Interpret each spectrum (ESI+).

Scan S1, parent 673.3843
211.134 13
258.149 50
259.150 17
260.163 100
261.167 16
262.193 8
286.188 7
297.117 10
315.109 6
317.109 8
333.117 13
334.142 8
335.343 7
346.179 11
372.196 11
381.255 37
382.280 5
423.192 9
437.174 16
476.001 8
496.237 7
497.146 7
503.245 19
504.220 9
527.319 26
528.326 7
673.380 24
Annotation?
C32H58NaO13+; most likely C32H58O13 as [M+Na]+. No structure assigned. This scan alone may not settle the call. (p = 0.72). Observed at 262 s.
Candidates for C32H58O13 [M+Na]+, with the chance of each: Rha-Rha-C10-C10, CCCCCCCC(CC(=O)O)OC(=O)CC(CCCCCCC)OC1OC(C)C(O)C(O)C1OC1OC(C)C(O)C(O)C1O, p=0.47; CCCCCCCC(CC(=O)O)OC(=O)CC(CCCCCCC)OC1OC(C)C(O)C(OC2OC(C)C(O)C(O)C2O)C1O, p=0.04; CCCCCCCC(CC(=O)O)OC(=O)CC(CCCCCCC)OC1(OC2OC(C)C(O)C(O)C2O)COC(C)C(O)C1O, p=0.04; CCCCCC(C)C(CC(=O)O)OC(=O)CC(OC1OC(C)C(O)C(O)C1OC1OC(C)C(O)C(O)C1O)C(C)CCCCC, p=0.03; other, p=0.42
Peaks: 211.134 C12H19O3+; 297.117 C11H21O9+; 317.109 C10H21O11+; 527.319 C26H48NaO9+; 673.380 C32H58NaO13+ (precursor)

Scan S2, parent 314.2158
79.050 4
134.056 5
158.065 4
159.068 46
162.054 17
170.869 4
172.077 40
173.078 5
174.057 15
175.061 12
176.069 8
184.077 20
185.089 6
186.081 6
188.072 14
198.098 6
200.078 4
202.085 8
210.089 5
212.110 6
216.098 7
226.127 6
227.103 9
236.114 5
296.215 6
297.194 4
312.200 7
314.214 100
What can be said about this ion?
Tentative composition C20H28NO2+. (p = 0.80). Observed at 281 s.
Peaks: 162.054 C9H8NO2+; 172.077 C11H10NO+; 176.069 C10H10NO2+; 184.077 C12H10NO+; 188.072 C11H10NO2+; 202.085 C12H12NO2+; 314.214 C20H28NO2+ (precursor)

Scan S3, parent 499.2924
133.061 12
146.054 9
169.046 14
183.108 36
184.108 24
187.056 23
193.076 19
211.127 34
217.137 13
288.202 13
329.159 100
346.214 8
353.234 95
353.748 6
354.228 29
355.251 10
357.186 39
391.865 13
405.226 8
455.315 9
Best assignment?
C24H44NaO9+; most likely C24H44O9 as [M+Na]+. No structure assigned. This scan alone may not settle the call. (p = 0.83). Observed at 287 s.
Candidates for C24H44O9 [M+Na]+, with the chance of each: CCCCCCCC(CC(=O)O)OC(=O)CC(CCCCC)OC1OC(C)C(O)C(O)C1O, p=0.22; other, p=0.78
Peaks: 133.061 C7H10NaO+; 169.046 C6H10NaO4+; 187.056 C6H12NaO5+; 355.251 C20H35O5+; 357.186 C16H30NaO7+

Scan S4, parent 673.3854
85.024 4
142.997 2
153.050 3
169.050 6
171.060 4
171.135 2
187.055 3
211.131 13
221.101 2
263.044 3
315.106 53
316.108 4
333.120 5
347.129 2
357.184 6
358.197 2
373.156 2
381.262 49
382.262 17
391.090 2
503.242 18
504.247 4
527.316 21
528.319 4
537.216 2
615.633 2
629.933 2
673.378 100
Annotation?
[M+Na]+ of C32H58O13; a weak lead is Rha-Rha-C10-C10, CCCCCCCC(CC(=O)O)OC(=O)CC(CCCCCCC)OC1OC(C)C(O)C(O)C1OC1OC(C)C(O)C(O)C1O or something close to it. Likely class: Fatty Acyls. (p = 0.65). Observed at 295 s.
Candidates for C32H58O13 [M+Na]+, with the chance of each: Rha-Rha-C10-C10, CCCCCCCC(CC(=O)O)OC(=O)CC(CCCCCCC)OC1OC(C)C(O)C(O)C1OC1OC(C)C(O)C(O)C1O, p=0.65; CCCCCCCC(CC(=O)O)OC(=O)CC(CCCCCCC)OC1OC(C)C(O)C(OC2OC(C)C(O)C(O)C2O)C1O, p=0.06; CCCCCCCC(CC(=O)O)OC(=O)CC(CCCCCCC)OC1(OC2OC(C)C(O)C(O)C2O)COC(C)C(O)C1O, p=0.05; CCCCCC(C)C(CC(=O)O)OC(=O)CC(OC1OC(C)C(O)C(O)C1OC1OC(C)C(O)C(O)C1O)C(C)CCCCC, p=0.04; other, p=0.20
Peaks: 153.050 C6H10NaO3+; 169.050 C8H9O4+; 333.120 C14H21O9+; 503.242 C22H40NaO11+; 527.316 C26H48NaO9+; 673.378 C32H58NaO13+ (precursor)

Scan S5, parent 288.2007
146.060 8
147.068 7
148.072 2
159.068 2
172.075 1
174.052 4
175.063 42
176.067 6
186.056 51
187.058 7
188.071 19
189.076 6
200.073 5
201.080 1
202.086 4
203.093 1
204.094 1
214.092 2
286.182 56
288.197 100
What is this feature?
Likely calcium adduct ion: CaC17H30N+. (p = 0.56). Observed at 297 s.

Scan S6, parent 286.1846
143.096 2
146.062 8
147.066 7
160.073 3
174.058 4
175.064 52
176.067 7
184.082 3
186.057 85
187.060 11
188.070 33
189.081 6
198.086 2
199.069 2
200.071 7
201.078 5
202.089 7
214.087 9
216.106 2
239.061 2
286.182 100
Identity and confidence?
Likely calcium adduct ion: CaC15H29NNa+. (p = 0.79). Observed at 308 s.

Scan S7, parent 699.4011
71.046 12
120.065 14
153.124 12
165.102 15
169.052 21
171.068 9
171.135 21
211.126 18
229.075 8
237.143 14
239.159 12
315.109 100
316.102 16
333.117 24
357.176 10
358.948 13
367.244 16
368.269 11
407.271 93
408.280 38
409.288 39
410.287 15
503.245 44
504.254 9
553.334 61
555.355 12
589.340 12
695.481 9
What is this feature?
Tentative composition C34H60NaO13+. This scan alone may not settle the call. (p = 0.55). Observed at 312 s.
Peaks: 153.124 C8H18NaO+; 239.159 C12H24NaO3+; 315.109 C14H19O8+; 357.176 C14H29O10+; 409.288 C22H42NaO5+; 553.334 C28H50NaO9+

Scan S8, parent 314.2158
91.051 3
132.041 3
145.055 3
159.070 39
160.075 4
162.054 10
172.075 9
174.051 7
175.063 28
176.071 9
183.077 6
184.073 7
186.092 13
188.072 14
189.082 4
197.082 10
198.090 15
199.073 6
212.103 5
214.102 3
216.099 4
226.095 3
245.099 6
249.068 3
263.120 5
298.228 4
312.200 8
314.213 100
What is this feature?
C20H28NO2+; most likely C20H27NO2 as [M+H]+. No structure assigned. Likely class: Quinolines and derivatives. This scan alone may not settle the call. (p = 0.86). Observed at 314 s.
Candidates for C20H27NO2 [M+H]+, with the chance of each: 1-hydroxy-2-[(Z)-undec-4-enyl]quinolin-4-one, CCCCCCC=CCCCc1cc(=O)c2ccccc2n1O, p=0.30; other, p=0.70
Peaks: 162.054 C9H8NO2+; 172.075 C11H10NO+; 176.071 C10H10NO2+; 186.092 C12H12NO+; 188.072 C11H10NO2+; 198.090 C13H12NO+; 199.073 C13H11O2+; 216.099 C13H14NO2+ (loss of C7H14); 314.213 C20H28NO2+ (precursor)

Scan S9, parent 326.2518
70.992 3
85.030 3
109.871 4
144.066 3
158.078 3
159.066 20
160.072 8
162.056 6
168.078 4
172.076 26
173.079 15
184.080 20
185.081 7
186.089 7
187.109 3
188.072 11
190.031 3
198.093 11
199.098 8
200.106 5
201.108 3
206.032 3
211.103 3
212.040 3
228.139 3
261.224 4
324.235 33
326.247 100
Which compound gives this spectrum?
C22H32NO+; most likely C22H31NO as [M+H]+. No structure assigned. Observed at 314 s.

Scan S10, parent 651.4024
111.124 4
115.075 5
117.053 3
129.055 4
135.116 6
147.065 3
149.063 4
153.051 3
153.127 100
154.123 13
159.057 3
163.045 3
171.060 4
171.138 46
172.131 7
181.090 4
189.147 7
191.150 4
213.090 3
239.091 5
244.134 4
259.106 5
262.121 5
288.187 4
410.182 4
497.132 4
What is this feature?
Tentative composition C32H59O13+. This scan alone may not settle the call. (p = 0.80). Observed at 317 s.
Candidates for C32H58O13 [M+H]+, with the chance of each: CCCCCCCC(CC(=O)O)OC(=O)CC(CCCCCCC)OC1OC(C)C(O)C(OC2OC(C)C(O)C(O)C2O)C1O, p=0.24; Rha-Rha-C10-C10, CCCCCCCC(CC(=O)O)OC(=O)CC(CCCCCCC)OC1OC(C)C(O)C(O)C1OC1OC(C)C(O)C(O)C1O, p=0.22; other, p=0.54
Peaks: 115.075 C6H11O2+; 135.116 C10H15+; 153.127 C10H17O+; 171.138 C10H19O2+; 189.147 C10H21O3+; 239.091 C12H15O5+

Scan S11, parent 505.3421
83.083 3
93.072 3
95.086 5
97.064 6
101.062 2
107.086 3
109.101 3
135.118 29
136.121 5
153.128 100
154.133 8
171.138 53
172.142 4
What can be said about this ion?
[M+H]+ of C26H48O9; probably Rha-C10-C10, CCCCCCCC(CC(=O)O)OC(=O)CC(CCCCCCC)OC1OC(C)C(O)C(O)C1O or a near isomer. Likely class: Fatty Acyls. (p = 0.80). Observed at 317 s.
Candidates for C26H48O9 [M+H]+, with the chance of each: Rha-C10-C10, CCCCCCCC(CC(=O)O)OC(=O)CC(CCCCCCC)OC1OC(C)C(O)C(O)C1O, p=0.80; other, p=0.20
Peaks: 95.086 C7H11+; 97.064 C6H9O+; 135.118 C10H15+; 153.128 C10H17O+; 171.138 C10H19O2+

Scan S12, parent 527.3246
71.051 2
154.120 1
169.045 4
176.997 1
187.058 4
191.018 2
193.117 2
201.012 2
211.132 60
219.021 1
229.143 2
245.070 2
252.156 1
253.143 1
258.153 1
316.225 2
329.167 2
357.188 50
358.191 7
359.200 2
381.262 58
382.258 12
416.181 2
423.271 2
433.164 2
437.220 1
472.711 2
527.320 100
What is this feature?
[M+Na]+ of C26H48O9; probably Rha-C10-C10, CCCCCCCC(CC(=O)O)OC(=O)CC(CCCCCCC)OC1OC(C)C(O)C(O)C1O or a near isomer. Likely class: Fatty Acyls. (p = 0.80). Observed at 318 s.
Candidates for C26H48O9 [M+Na]+, with the chance of each: Rha-C10-C10, CCCCCCCC(CC(=O)O)OC(=O)CC(CCCCCCC)OC1OC(C)C(O)C(O)C1O, p=0.80; other, p=0.20
Peaks: 169.045 C6H10NaO4+; 527.320 C26H48NaO9+ (precursor)

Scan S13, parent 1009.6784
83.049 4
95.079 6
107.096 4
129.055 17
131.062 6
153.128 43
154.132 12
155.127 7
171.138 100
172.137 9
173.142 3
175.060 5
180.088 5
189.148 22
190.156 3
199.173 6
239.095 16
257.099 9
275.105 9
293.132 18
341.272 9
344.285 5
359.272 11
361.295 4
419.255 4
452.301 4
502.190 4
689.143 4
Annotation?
[2M+H]+ of C26H48O9; a weak lead is Rha-C10-C10, CCCCCCCC(CC(=O)O)OC(=O)CC(CCCCCCC)OC1OC(C)C(O)C(O)C1O or something close to it. Another ion of the same compound would help confirm this. (p = 0.62). Observed at 319 s.
Peaks: 83.049 C5H7O+; 129.055 C6H9O3+; 153.128 C10H17O+; 171.138 C10H19O2+; 175.060 C7H11O5+; 189.148 C10H21O3+; 257.099 C12H17O6+; 275.105 C19H15O2+; 293.132 C23H17+; 341.272 C20H37O4+; 359.272 C27H35+

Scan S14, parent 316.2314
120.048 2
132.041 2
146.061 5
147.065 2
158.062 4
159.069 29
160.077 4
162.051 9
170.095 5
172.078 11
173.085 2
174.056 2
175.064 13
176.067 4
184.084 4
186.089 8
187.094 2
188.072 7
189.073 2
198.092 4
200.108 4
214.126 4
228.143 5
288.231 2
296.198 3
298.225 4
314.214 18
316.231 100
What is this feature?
Tentative composition C20H30NO2+. (p = 0.77). Observed at 320 s.
Peaks: 146.061 C9H8NO+; 158.062 C10H8NO+; 160.077 C10H10NO+; 170.095 C12H12N+; 174.056 C10H8NO2+; 186.089 C12H12NO+; 188.072 C11H10NO2+; 200.108 C13H14NO+; 288.231 C19H30NO+ (loss of CO)

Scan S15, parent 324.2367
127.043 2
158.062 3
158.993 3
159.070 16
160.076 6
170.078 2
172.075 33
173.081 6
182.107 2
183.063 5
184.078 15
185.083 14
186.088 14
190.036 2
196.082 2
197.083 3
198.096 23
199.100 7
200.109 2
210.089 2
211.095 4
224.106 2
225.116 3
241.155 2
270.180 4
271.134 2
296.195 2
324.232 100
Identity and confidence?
Tentative composition C22H30NO+. Observed at 320 s.

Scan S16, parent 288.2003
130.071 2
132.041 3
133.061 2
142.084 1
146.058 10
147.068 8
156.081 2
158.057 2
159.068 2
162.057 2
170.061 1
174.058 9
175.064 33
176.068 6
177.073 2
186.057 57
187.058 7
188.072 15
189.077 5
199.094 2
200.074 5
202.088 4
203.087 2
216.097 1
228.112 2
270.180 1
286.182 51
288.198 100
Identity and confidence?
Likely calcium adduct ion: CaC17H30N+. (p = 0.56). Observed at 322 s.

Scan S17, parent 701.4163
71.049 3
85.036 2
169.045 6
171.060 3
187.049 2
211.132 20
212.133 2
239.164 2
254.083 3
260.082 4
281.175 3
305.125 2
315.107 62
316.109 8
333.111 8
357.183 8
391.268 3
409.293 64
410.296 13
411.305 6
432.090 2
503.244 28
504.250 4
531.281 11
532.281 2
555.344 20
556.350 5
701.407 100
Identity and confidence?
[M+Na]+ of C34H62O13; a weak lead is CCCCCCCCCC(CC(=O)O)OC(=O)CC(CCCCCCC)OC1OC(C)C(O)C(O)C1OC1OC(C)C(O)C(O)C1O or something close to it. (p = 0.52). Observed at 324 s.
Candidates for C34H62O13 [M+Na]+, with the chance of each: CCCCCCCCCC(CC(=O)O)OC(=O)CC(CCCCCCC)OC1OC(C)C(O)C(O)C1OC1OC(C)C(O)C(O)C1O, p=0.38; other, p=0.62
Peaks: 71.049 C4H7O+; 391.268 C20H39O7+; 411.305 C22H44NaO5+; 555.344 C28H52NaO9+; 701.407 C34H62NaO13+ (precursor)

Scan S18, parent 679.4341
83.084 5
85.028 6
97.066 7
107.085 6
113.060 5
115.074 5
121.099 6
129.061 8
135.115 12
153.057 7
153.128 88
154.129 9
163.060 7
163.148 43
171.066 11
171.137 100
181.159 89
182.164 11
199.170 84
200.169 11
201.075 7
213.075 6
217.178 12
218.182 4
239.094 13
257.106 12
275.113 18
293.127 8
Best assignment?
[M+H]+ of C34H62O13; a weak lead is CCCCCCCCCC(CC(=O)OC(CCCCCCC)CC(=O)O)OC1OC(C)C(O)C(O)C1OC1OC(C)C(O)C(O)C1O or something close to it. (p = 0.52). Observed at 324 s.
Candidates for C34H62O13 [M+H]+, with the chance of each: CCCCCCCCCC(CC(=O)OC(CCCCCCC)CC(=O)O)OC1OC(C)C(O)C(O)C1OC1OC(C)C(O)C(O)C1O, p=0.18; CCCCCCCCCC(CC(=O)O)OC(=O)CC(CCCCCCC)OC1OC(C)C(O)C(O)C1OC1OC(C)C(O)C(O)C1O, p=0.14; other, p=0.68
Peaks: 83.084 C6H11+; 85.028 C4H5O2+; 97.066 C6H9O+; 107.085 C8H11+; 113.060 C6H9O2+; 115.074 C6H11O2+; 135.115 C10H15+; 153.128 C10H17O+; 163.060 C6H11O5+; 163.148 C12H19+; 171.066 C8H11O4+; 171.137 C10H19O2+; 181.159 C12H21O+; 199.170 C12H23O2+; 201.075 C9H13O5+; 213.075 C10H13O5+; 217.178 C12H25O3+; 275.113 C12H19O7+

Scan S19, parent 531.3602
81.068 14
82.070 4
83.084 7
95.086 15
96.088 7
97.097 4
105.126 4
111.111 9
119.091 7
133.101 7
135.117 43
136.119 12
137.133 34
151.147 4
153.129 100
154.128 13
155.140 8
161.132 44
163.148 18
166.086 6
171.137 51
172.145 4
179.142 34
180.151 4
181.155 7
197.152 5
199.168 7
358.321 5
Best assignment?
C28H51O9+; most likely C28H50O9 as [M+H]+. No structure assigned. This scan alone may not settle the call. (p = 0.71). Observed at 335 s.
Candidates for C28H50O9 [M+H]+, with the chance of each: CCCCC=CCCCC(CC(=O)OC(CCCCCCC)CC(=O)O)OC1OC(C)C(O)C(O)C1O, p=0.29; CCCCCCCC=CC(CC(=O)O)OC(=O)CC(CCCCCCC)OC1OC(C)C(O)C(O)C1O (in silico), p=0.03; other, p=0.68
Peaks: 83.084 C6H11+; 95.086 C7H11+; 133.101 C10H13+; 135.117 C10H15+; 137.133 C10H17+; 153.129 C10H17O+; 161.132 C12H17+; 163.148 C12H19+; 171.137 C10H19O2+; 179.142 C12H19O+; 197.152 C12H21O2+; 199.168 C12H23O2+

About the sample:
Sample origin: Pseudomonas aeruginosa
Mass spectrometer: microTOF LC
Study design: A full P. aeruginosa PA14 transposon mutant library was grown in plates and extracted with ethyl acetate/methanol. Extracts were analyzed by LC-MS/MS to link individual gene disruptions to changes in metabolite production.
Extract: ethyl acetate/methanol
Genotype: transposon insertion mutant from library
Strain: PA14
Study: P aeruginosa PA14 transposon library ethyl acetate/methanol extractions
Keywords: proteomics
